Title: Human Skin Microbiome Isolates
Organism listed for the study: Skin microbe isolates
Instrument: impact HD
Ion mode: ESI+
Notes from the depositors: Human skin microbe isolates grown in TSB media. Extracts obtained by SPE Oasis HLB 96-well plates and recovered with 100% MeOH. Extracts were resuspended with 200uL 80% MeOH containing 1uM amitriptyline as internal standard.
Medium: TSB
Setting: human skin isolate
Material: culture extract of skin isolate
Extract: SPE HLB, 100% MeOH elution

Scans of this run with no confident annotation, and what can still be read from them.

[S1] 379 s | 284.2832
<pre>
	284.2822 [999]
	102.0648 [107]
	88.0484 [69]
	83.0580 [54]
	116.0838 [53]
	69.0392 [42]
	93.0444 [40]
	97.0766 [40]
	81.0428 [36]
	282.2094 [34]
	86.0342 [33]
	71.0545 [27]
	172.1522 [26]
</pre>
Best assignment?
Small ions: 97.0766 C5H9N2+. No formula scored well. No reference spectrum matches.

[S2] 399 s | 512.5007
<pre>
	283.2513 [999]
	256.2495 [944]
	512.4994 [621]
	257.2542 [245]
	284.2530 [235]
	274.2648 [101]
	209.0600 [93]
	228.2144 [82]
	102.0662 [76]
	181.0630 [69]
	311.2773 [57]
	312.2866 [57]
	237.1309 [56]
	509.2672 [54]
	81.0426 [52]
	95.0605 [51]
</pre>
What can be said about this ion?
Small ions: 102.0662 C3H8N3O+, 95.0605 C5H7N2+. No formula scored well. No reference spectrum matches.

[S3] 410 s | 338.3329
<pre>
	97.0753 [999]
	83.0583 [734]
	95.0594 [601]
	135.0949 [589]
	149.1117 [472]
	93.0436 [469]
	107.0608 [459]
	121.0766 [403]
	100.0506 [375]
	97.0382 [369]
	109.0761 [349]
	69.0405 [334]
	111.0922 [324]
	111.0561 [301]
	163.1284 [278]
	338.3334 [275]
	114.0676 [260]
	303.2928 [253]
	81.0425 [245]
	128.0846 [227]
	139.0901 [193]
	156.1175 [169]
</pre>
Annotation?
Small ions: 111.0922 C6H11N2+, 109.0761 C6H9N2+, 107.0608 C6H7N2+, 100.0506 C3H6N3O+. No formula scored well. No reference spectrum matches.

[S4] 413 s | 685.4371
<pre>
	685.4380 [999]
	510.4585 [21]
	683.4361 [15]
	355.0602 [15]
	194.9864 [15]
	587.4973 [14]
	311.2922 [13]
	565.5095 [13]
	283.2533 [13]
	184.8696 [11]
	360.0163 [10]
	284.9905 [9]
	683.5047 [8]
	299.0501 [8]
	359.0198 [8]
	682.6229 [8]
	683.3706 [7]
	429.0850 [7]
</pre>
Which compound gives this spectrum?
The ion is C42H63NaO4P+. Another ion of the same compound would help confirm this.

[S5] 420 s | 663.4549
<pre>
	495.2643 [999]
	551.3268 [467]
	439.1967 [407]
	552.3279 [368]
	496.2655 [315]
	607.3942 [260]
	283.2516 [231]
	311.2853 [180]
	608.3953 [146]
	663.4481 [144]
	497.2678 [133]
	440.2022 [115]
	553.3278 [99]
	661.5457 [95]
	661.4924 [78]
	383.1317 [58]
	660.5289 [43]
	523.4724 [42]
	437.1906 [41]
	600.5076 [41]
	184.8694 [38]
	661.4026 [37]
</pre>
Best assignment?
The ion is C42H64O4P+. A better scan would help confirm this.

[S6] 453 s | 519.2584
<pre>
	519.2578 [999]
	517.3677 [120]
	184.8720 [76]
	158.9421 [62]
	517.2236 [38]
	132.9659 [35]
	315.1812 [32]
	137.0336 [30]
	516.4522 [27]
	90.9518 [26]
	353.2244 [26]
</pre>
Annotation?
Ion formula probably C27H34F3N4O3+. A better scan would help confirm this.

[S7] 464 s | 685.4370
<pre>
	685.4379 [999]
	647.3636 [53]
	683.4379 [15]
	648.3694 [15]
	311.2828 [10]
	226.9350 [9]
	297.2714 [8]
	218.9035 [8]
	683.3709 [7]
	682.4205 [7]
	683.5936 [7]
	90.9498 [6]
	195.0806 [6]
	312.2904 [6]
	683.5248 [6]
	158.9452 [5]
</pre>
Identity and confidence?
Ion formula probably C42H63NaO4P+. Another ion of the same compound would help confirm this.

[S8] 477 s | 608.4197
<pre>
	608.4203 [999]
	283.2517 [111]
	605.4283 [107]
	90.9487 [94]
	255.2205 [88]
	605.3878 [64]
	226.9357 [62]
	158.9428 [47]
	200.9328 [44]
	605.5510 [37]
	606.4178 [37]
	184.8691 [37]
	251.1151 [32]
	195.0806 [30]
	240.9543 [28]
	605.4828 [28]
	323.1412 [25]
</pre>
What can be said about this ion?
Ion formula probably C31H64NO6P2+. A better scan would help confirm this.

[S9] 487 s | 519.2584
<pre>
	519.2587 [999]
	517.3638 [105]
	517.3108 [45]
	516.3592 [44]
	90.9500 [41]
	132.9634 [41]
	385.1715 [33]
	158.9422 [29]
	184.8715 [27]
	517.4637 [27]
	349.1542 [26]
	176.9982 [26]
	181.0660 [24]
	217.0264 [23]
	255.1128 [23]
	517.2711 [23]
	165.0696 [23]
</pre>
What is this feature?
Ion formula probably C26H40NaO9+. A better scan would help confirm this.

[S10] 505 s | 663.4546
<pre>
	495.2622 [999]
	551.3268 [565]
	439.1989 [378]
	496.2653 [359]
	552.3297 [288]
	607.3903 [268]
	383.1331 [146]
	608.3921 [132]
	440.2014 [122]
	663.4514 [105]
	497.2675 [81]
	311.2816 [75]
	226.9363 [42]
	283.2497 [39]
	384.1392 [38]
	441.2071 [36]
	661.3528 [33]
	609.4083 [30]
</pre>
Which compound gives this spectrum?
The ion is C42H64O4P+. A better scan would help confirm this.

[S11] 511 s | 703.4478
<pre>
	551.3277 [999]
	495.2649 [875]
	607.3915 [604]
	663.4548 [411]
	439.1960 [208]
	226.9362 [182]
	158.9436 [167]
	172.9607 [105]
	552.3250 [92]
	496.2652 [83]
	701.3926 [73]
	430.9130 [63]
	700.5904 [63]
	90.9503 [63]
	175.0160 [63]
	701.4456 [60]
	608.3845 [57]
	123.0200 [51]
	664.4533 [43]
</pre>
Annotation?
Ion formula probably C42H65NaO5P+. Estimated probability 0.87.
Annotated peaks: 172.9607 = C3H3NaO5P+; 607.3915 = C38H56O4P+; 663.4548 = C42H64O4P+

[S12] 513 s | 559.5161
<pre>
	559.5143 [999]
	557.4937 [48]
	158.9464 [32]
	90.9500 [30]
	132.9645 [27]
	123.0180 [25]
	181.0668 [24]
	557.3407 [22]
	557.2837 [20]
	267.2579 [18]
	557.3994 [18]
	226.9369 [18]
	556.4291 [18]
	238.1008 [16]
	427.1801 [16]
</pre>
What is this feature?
Likely inorganic or metal-containing ion. A better scan would help confirm this. Estimated probability 0.78.

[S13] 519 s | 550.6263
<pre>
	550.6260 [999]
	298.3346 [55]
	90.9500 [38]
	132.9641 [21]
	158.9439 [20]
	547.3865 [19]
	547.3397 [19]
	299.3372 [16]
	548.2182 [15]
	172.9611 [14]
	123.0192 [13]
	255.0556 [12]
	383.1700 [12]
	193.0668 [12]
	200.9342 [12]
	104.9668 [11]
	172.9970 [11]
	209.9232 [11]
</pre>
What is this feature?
Likely inorganic or metal-containing ion. A better scan would help confirm this. Estimated probability 0.78.

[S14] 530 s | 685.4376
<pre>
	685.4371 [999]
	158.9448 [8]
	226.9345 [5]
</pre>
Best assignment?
Ion formula probably C42H63NaO4P+. Another ion of the same compound would help confirm this.

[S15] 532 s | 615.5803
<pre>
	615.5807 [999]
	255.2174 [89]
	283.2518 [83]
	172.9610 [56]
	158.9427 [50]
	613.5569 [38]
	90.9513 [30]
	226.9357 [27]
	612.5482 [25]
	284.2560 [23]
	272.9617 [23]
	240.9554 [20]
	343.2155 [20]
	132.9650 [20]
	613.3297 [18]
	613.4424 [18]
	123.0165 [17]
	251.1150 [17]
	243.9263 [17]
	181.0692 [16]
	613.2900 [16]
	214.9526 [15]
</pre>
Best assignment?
Likely inorganic or metal-containing ion. Estimated probability 0.80.

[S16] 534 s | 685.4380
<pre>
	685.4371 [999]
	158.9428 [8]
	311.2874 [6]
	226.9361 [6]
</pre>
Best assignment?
The ion is C42H63NaO4P+. Another ion of the same compound would help confirm this.

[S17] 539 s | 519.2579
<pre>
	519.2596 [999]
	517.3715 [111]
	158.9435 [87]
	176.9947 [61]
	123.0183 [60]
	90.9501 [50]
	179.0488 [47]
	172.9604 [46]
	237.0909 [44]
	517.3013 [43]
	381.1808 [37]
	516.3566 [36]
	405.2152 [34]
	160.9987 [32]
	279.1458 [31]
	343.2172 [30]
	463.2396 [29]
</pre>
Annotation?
Ion formula probably C27H34F3N4O3+. A better scan would help confirm this.

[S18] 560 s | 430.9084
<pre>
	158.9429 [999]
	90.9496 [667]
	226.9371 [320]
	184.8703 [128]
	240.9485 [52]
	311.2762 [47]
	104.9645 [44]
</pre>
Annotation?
Likely inorganic or metal-containing ion. Estimated probability 0.80.

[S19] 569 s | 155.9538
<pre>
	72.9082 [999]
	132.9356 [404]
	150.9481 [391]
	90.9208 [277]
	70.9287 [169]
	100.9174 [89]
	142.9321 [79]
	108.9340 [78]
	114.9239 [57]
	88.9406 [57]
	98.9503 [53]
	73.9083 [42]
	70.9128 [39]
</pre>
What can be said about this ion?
Likely inorganic or metal-containing ion. Estimated probability 0.80.

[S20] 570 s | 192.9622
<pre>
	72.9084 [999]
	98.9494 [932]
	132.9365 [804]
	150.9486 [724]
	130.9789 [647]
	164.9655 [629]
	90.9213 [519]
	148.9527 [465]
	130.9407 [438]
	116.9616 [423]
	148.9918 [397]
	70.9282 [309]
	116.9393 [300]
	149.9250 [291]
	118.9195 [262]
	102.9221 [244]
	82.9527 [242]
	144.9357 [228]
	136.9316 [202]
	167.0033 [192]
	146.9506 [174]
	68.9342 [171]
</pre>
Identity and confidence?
Likely inorganic or metal-containing ion. Estimated probability 0.80.

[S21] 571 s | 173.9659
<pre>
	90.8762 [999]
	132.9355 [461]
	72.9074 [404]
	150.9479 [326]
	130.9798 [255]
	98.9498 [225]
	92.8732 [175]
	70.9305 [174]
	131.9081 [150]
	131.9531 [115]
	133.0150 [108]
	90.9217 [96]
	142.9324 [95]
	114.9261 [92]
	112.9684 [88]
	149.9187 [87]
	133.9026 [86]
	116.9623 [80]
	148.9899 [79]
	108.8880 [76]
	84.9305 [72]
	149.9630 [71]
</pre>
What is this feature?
Likely inorganic or metal-containing ion. Estimated probability 0.80.

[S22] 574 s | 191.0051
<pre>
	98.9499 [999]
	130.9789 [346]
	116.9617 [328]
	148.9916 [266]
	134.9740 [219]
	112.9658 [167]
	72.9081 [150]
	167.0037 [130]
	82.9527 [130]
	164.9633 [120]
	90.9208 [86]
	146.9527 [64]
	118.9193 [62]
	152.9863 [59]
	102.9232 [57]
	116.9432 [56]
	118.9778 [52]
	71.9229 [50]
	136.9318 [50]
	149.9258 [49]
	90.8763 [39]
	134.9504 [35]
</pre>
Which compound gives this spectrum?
Likely inorganic or metal-containing ion. Estimated probability 0.80.
